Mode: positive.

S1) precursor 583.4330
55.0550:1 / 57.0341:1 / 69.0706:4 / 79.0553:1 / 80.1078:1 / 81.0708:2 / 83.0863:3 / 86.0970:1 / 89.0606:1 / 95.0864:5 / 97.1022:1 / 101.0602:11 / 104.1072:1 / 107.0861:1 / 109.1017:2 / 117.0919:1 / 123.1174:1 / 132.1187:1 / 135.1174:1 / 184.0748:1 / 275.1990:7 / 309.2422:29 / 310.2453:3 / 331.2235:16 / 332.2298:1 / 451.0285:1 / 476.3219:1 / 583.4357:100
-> Tentative composition C35H60NaO5+. RT 55.2 min.

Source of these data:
Source: Bathymodiolus childressi
Instrument: Q Exactive
Preparation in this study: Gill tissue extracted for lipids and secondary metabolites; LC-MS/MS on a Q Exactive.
Sample metadata: material: gill tissue
Data set: Bathymodiolus comp
